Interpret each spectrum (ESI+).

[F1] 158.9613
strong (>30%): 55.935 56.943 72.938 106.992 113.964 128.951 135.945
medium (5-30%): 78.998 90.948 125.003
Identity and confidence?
Likely inorganic or metal-containing ion. Confidence 0.80. Eluted at 450 s.

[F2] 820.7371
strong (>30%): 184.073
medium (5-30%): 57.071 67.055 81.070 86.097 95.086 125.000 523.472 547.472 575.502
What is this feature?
By mass alone: 95.086 C7H11+, 86.097 C5H12N+, 81.070 C6H9+, 67.055 C5H7+, 57.071 C4H9+. No confident formula. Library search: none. Eluted at 321 s.

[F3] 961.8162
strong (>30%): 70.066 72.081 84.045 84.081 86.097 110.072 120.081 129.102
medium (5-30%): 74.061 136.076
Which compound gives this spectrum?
By mass alone: 120.081 C8H10N+, 110.072 C5H8N3+, 86.097 C5H12N+, 84.081 C5H10N+, 84.045 C4H6NO+, 74.061 C3H8NO+, 72.081 C4H10N+, 70.066 C4H8N+. Commonly read as 120.081 (phenylalanine immonium), 110.072 (histidine immonium), 84.081 (lysine or pipecolate immonium), though other structures fit. No confident formula. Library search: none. Eluted at 365 s.

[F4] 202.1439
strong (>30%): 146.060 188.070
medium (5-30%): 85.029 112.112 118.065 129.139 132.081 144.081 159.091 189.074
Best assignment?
By mass alone: 129.139 C7H17N2+, 112.112 C7H14N+, 85.029 C4H5O2+. No confident formula. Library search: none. Eluted at 47 s.

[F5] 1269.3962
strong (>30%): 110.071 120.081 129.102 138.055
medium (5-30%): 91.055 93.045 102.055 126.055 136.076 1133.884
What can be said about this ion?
By mass alone: 136.076 C8H10NO+, 126.055 C6H8NO2+, 120.081 C8H10N+, 110.071 C5H8N3+, 102.055 C4H8NO2+, 93.045 C5H5N2+, 91.055 C7H7+. Commonly read as 136.076 (tyrosine immonium), 120.081 (phenylalanine immonium), 110.071 (histidine immonium), though other structures fit. No confident formula. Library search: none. Eluted at 365 s.

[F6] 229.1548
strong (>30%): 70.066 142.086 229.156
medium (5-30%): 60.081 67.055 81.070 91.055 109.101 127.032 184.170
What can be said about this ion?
Best ion formula, uncertain: C11H21N2O3+. Confidence 0.55. Eluted at 140 s.
Peak assignments: 60.081 = C3H10N+; 67.055 = C5H7+; 70.066 = C4H8N+; 81.070 = C6H9+; 91.055 = C7H7+; 109.101 = C8H13+; 142.086 = C7H12NO2+ (C4H9NO lost); 229.156 = C11H21N2O3+ (precursor)

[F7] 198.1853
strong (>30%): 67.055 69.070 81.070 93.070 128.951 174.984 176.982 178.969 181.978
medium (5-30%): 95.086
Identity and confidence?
Best ion formula, uncertain: C12H24NO+. Much of the strong signal is not assigned to this ion. Eluted at 65 s.

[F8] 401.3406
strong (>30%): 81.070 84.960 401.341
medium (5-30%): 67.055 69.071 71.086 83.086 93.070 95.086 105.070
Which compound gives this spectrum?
Ion formula C27H45O2+; adduct and structure open. Confidence 0.99. Eluted at 400 s.
Peak assignments: 67.055 = C5H7+; 69.071 = C5H9+; 71.086 = C5H11+; 81.070 = C6H9+; 83.086 = C6H11+; 93.070 = C7H9+; 95.086 = C7H11+; 105.070 = C8H9+; 401.341 = C27H45O2+ (precursor)
Possible structures for C27H44O2 [M+H]+ (probability): CC(C)CCCC(C)C1CCC2C3CC(=O)OC45CC4CCC5(C)C3CCC12C, p=10%; 7-Oxocholesterol, CC(C)CCCC(C)C1CCC2C3C(=O)C=C4CC(O)CCC4(C)C3CCC12C, p=9%; 5alpha-Cholestane-3,6-dione, CC(C)CCCC(C)C1CCC2C3CC(=O)C4CC(=O)CCC4(C)C3CCC12C, p=8%; CC(C)CCCC(C)C1CCC2C3CCC45OC4C(=O)CCC5(C)C3CCC12C, p=6%; CC(C)CCCC(C)C1CC2OC23C2=CCC4CC(O)CCC4(C)C2CCC13C, p=3%; something else, p=64%

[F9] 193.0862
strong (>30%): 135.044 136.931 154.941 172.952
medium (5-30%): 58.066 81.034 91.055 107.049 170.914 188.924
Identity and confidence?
By mass alone: 107.049 C7H7O+, 91.055 C7H7+, 81.034 C5H5O+, 58.066 C3H8N+. No confident formula. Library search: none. Eluted at 113 s.

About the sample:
Sample origin: Mus musculus
Mass spectrometer: Q Exactive
Study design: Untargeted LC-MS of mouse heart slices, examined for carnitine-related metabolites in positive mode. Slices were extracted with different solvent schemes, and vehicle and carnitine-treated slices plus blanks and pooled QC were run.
Sample metadata: method: C8 column, positive mode, Q Exactive; material: heart slices; extract: dichloromethane-methanol (3:1)
Data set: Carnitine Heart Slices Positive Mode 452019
